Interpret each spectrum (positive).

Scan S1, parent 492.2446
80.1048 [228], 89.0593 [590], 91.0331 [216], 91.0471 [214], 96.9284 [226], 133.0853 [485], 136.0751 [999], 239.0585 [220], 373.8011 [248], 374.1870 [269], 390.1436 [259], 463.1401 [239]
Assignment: Likely formula C23H33N5O7 ([M+H]+, ion C23H34N5O7+). A better scan would help confirm this. Estimated probability 0.84. The spectrum may be mixed. Retention time: 5.2 min. Energy setting: 35.
Peaks:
m/z 89.0593 C4H9O2+
m/z 133.0853 C6H13O3+
m/z 136.0751 C8H10NO+
Structure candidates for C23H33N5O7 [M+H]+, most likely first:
CC(C)CC(NC(=O)C1CCC(=O)N1)C(=O)NC(CO)C(=O)NC(Cc1ccc(O)cc1)C(N)=O (in silico) 0.11
none of these 0.89

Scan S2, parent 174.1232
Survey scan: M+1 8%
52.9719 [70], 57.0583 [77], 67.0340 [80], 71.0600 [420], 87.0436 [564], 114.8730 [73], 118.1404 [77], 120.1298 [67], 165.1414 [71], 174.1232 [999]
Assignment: Best ion formula, uncertain: C7H16N3O2+. Estimated probability 0.83. Retention time: 5.2 min. Energy setting: 35.
Peaks:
m/z 71.0600 C3H7N2+ (C4H9NO2 lost)
m/z 87.0436 C4H7O2+ (C3H9N3 lost)
m/z 174.1232 precursor
Structure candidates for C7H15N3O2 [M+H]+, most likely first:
methyl 3-[[amino(ethylamino)methylidene]amino]propanoate, CCNC(N)=NCCC(=O)OC 0.12
3-[2-(1,4-dioxan-2-yl)hydrazinyl]prop-1-en-2-amine, C=C(N)CNNC1COCCO1 0.05
4-[[amino(dimethylamino)methylidene]amino]butanoic acid, CN(C)C(N)=NCCCC(=O)O 0.03
none of these 0.80

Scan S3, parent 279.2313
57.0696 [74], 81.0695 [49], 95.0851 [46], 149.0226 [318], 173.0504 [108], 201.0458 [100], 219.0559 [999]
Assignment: Best ion formula, uncertain: C18H31O2+. This ion alone may not settle the call. Some main peaks are unassigned, so the spectrum may be mixed. The spectrum may be mixed. Retention time: 5.2 min. Energy setting: 35.

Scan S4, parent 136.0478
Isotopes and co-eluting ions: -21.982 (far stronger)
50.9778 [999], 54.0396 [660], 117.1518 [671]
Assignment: The ion is C4H7N3NaO+. This ion alone may not settle the call. Retention time: 5.2 min. Energy setting: 35.

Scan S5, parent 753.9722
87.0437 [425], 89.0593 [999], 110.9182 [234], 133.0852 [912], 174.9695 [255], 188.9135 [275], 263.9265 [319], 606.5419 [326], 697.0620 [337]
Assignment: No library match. No formula scored well. The spectrum may be mixed. Retention time: 5.1 min. Energy setting: 35.

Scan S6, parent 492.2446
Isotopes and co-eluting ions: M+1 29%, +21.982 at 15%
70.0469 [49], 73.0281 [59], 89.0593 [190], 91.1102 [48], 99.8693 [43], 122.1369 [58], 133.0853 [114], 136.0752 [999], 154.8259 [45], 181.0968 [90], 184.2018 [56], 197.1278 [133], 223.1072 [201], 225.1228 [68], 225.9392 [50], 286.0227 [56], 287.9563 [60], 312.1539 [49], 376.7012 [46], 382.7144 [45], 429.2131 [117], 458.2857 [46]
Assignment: Best ion formula, uncertain: C23H34N5O7+. Estimated probability 0.63. Retention time: 5.2 min. Energy setting: 35.
Peaks:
m/z 73.0281 C3H5O2+
m/z 89.0593 C4H9O2+
m/z 133.0853 C6H13O3+
m/z 136.0752 C8H10NO+
m/z 181.0968 C9H13N2O2+
m/z 197.1278 C10H17N2O2+
m/z 223.1072 C11H15N2O3+
m/z 225.1228 C11H17N2O3+
m/z 312.1539 C14H22N3O5+ (C9H12N2O2 lost)
m/z 429.2131 C22H29N4O5+ (CH5NO2 lost)

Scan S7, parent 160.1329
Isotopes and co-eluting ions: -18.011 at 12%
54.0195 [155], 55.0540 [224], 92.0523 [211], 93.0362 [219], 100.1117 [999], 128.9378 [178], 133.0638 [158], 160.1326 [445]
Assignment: The ion is C8H18NO2+. Likely class: Carboxylic acids and derivatives. A better scan would help confirm this. Estimated probability 0.94. Retention time: 5.2 min. Energy setting: 35.
Peaks:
m/z 55.0540 C4H7+ (C4H11NO2 lost)
m/z 100.1117 C6H14N+ (C2H4O2 lost)
m/z 160.1326 precursor

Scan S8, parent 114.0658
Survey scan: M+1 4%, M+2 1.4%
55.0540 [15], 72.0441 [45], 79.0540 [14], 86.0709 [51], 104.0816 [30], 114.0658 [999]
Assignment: Likely formula C4H7N3O ([M+H]+, ion C4H8N3O+). Estimated probability 0.85. Retention time: 5.2 min. Energy setting: 35.
Peaks:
m/z 72.0441 C3H6NO+ (CH2N2 lost)
m/z 86.0709 C3H8N3+ (CO lost)
m/z 114.0658 precursor
Structure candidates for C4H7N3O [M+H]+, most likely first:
Creatinine, Cn1cc(O)nc1N 0.33
none of these 0.67

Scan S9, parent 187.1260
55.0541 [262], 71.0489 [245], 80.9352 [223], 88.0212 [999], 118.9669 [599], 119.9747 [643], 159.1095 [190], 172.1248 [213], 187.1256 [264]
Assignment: The ion is C9H19N2S+. A better scan would help confirm this. Some main peaks are unassigned, so the spectrum may be mixed. Retention time: 5.1 min. Energy setting: 35.

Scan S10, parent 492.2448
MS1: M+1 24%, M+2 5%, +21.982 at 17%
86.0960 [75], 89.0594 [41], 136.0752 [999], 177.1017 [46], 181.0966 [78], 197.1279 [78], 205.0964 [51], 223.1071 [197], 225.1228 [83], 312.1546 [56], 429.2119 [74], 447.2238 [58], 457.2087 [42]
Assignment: Likely formula C23H33N5O7 ([M+H]+, ion C23H34N5O7+). Likely class: Polypeptides. Estimated probability 0.90. Retention time: 5.2 min. Energy setting: 35.
Peaks:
m/z 86.0960 C5H12N+
m/z 89.0594 C4H9O2+
m/z 136.0752 C8H10NO+
m/z 177.1017 C10H13N2O+
m/z 181.0966 C9H13N2O2+
m/z 197.1279 C10H17N2O2+
m/z 205.0964 C11H13N2O2+
m/z 223.1071 C11H15N2O3+
m/z 225.1228 C11H17N2O3+
m/z 312.1546 C14H22N3O5+ (C9H12N2O2 lost)
m/z 429.2119 C22H29N4O5+ (CH5NO2 lost)
Structure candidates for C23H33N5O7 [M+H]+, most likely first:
CC(C)CC(NC(=O)C1CCC(=O)N1)C(=O)NC(CO)C(=O)NC(Cc1ccc(O)cc1)C(N)=O (in silico) 0.14
none of these 0.86

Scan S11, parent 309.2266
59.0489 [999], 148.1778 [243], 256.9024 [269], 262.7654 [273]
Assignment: [M+H]+ of C15H32O6; best candidate, uncertain: PPG (5), CC(O)COC(C)COC(C)COC(C)COC(C)CO. Estimated probability 0.51. Retention time: 5.2 min. Energy setting: 35.
Peaks:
m/z 59.0489 C3H7O+
Structure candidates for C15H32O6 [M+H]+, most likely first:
PPG (5), CC(O)COC(C)COC(C)COC(C)COC(C)CO 0.51
none of these 0.49

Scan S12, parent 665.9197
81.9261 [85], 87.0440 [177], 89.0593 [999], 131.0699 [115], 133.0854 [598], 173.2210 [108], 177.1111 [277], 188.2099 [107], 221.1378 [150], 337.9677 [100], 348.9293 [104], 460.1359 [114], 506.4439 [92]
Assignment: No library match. No formula scored well. The spectrum may be mixed. Retention time: 5.2 min. Energy setting: 35.

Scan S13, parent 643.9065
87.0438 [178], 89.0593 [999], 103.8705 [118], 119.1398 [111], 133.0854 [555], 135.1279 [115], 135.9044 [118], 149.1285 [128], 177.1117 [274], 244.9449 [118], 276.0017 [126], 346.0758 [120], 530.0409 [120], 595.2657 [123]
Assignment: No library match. No formula scored well. The spectrum may be mixed. Retention time: 5.2 min. Energy setting: 35.

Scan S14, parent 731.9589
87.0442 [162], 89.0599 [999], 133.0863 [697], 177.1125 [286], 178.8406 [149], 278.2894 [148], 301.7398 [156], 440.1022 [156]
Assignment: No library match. No formula scored well. The spectrum may be mixed. Retention time: 5.1 min. Energy setting: 35.

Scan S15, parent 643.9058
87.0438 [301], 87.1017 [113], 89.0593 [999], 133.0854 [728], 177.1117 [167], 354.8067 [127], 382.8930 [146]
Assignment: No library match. No formula scored well. The spectrum may be mixed. Retention time: 5.2 min. Energy setting: 35.

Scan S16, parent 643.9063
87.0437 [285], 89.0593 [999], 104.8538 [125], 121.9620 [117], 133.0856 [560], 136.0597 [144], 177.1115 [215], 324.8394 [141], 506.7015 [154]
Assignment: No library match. No formula scored well. The spectrum may be mixed. Retention time: 5.1 min. Energy setting: 35.

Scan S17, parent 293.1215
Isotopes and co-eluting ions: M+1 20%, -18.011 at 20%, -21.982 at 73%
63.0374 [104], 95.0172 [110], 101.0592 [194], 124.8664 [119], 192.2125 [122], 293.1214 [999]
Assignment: Best ion formula, uncertain: C11H18N4NaO4+. A better scan would help confirm this. Retention time: 5.2 min. Energy setting: 35.

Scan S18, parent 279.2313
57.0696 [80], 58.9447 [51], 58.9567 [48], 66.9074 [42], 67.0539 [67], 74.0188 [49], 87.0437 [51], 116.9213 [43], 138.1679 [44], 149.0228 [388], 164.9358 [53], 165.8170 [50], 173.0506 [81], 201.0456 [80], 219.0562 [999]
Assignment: Best ion formula, uncertain: C18H31O2+. This ion alone may not settle the call. The spectrum may be mixed. Retention time: 5.2 min. Energy setting: 35.

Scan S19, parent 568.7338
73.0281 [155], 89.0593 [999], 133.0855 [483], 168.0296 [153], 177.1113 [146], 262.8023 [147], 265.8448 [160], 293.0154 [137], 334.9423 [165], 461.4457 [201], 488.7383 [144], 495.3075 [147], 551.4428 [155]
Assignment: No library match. No formula scored well. The spectrum may be mixed. Retention time: 5.2 min. Energy setting: 35.

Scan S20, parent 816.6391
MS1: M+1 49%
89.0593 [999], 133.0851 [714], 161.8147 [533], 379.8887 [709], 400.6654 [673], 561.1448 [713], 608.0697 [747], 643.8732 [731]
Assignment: Best ion formula, uncertain: C42H90NO13+. Some main peaks are unassigned, so the spectrum may be mixed. Retention time: 5.2 min. Energy setting: 35.

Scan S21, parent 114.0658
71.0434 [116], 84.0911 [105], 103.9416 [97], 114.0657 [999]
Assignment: Best ion formula, uncertain: C4H8N3O+. Retention time: 5.1 min. Energy setting: 35.

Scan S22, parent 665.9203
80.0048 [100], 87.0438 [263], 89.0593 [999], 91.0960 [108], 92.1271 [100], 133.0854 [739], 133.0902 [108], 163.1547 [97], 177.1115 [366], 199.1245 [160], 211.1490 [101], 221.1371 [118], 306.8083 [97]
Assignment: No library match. No formula scored well. The spectrum may be mixed. Retention time: 5.1 min. Energy setting: 35.

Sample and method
Species: Homo sapiens
Instrument: Obitrap ID-X Tribrid
Run details: method: HILIC, positive ESI, metabolomics; material: tibial bone; decomposition stage: Skeletonised; clinical group: deceased body donor; time: 872 days post-mortem
Data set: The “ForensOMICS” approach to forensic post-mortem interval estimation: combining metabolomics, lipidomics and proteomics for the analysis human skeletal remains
